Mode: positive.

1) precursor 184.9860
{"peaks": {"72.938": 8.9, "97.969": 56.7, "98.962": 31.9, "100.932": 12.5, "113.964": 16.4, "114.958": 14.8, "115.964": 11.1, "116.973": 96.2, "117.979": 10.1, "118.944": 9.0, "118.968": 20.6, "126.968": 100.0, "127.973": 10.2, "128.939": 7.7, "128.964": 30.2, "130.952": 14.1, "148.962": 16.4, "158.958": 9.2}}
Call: Likely inorganic or metal-containing ion. (p = 0.80). Elutes at 13.2 min.

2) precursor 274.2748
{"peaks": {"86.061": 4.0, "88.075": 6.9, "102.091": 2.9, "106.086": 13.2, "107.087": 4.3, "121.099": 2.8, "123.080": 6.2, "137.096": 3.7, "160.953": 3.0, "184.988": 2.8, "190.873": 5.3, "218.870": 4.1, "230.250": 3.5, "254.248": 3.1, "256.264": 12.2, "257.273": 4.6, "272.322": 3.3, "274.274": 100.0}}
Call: Ion formula probably C16H36NO2+. Elutes at 13.2 min.

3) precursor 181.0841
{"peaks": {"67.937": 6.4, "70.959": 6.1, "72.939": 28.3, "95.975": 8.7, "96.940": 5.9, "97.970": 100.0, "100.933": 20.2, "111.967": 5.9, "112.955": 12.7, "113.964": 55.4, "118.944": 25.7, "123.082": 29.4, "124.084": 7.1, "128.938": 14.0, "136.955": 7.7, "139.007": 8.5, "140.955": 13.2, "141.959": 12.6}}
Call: Likely inorganic or metal-containing ion. (p = 0.80). Elutes at 13.4 min.

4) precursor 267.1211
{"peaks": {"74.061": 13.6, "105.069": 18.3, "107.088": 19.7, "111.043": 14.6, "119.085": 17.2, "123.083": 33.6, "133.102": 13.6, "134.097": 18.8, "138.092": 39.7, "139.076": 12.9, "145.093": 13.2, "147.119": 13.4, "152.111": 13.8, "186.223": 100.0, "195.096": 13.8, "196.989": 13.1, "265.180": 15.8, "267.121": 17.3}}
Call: Ion formula probably C14H19O5+. The call may need more than this one scan. Much of the strong signal is not assigned to this ion. Elutes at 13.2 min.

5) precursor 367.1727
{"peaks": {"123.042": 97.5, "123.080": 25.5, "137.097": [25.1, "C9H13O+"], "163.075": 24.4, "177.088": [29.8, "C9H14NaO2+"], "179.067": [49.6, "C8H12NaO3+"], "181.083": 50.3, "183.065": 24.0, "193.084": [36.7, "C9H14NaO3+"], "195.098": 34.0, "209.078": 100.0, "223.093": [48.5, "C10H16NaO4+"], "237.112": 73.2, "295.148": 24.8, "309.169": 27.1, "365.157": 31.0, "365.190": 37.9, "367.173": [54.2, "C17H28NaO7+ precursor"]}}
Call: Ion formula probably C17H28NaO7+. The call may need more than this one scan. (p = 0.68). Elutes at 13.1 min.

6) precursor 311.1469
{"peaks": {"121.063": [30.4, "C6H10NaO+"], "123.042": 65.6, "123.082": 21.2, "125.022": [15.2, "C4H6NaO3+"], "137.058": 14.2, "179.071": 16.4, "181.084": 100.0, "183.062": [42.4, "C7H12NaO4+"], "193.084": [18.6, "C9H14NaO3+"], "195.102": 14.4, "221.117": 14.3, "237.110": 24.0, "251.090": [14.3, "C11H16NaO5+ (loss of C3H8O)"], "251.125": [13.2, "C12H20NaO4+ (loss of C2H4O2)"], "253.140": [27.2, "C12H22NaO4+ (loss of C2H2O2)"], "309.132": 29.7, "309.169": 30.3, "311.147": [24.3, "C14H24NaO6+ precursor"]}}
Call: Ion formula probably C14H24NaO6+. The call may need more than this one scan. (p = 0.61). Elutes at 13.1 min.

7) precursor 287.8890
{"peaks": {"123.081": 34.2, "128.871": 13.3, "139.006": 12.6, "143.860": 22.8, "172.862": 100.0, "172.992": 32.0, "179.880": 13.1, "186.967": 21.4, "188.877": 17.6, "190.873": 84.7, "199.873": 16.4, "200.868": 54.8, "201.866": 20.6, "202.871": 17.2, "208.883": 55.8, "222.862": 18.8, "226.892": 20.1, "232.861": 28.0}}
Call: Likely inorganic or metal-containing ion. (p = 0.80). Elutes at 13.3 min.

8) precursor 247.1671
{"peaks": {"83.060": 2.8, "107.061": [6.8, "C6H7N2+"], "124.088": [100.0, "C6H10N3+"], "125.090": 4.2, "148.088": [22.3, "C8H10N3+ (loss of C4H9N3)"], "149.086": 1.7, "165.114": [11.0, "C8H13N4+ (loss of C4H6N2)"], "189.113": 1.1}}
Call: Ion formula probably C12H19N6+. (p = 0.74). Elutes at 13.2 min.

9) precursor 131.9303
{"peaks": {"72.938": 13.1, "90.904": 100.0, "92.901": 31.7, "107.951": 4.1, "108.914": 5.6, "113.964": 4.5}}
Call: Likely inorganic or metal-containing ion. (p = 0.80). Elutes at 13.3 min.

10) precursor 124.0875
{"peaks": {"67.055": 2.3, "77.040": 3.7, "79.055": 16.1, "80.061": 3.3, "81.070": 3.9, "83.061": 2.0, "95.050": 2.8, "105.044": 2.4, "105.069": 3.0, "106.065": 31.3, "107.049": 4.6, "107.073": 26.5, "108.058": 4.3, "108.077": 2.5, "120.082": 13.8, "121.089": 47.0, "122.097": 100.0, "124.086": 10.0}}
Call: Ion formula probably C6H10N3+. May be an in-source fragment. Much of the strong signal is not assigned to this ion. Elutes at 13.2 min.

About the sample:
Organism listed for the study: Homo sapiens
Acquired on: maXis
Preparation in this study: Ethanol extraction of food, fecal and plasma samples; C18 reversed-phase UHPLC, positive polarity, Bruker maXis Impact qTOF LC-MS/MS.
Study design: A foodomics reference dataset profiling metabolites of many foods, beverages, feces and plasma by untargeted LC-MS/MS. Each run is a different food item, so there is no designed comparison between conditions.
Sample metadata: extract: ethanol; method: C18 RP-UHPLC, positive polarity, Bruker maXis Impact
Title: CIAO C18-LC-MS/MS Positive Polarity
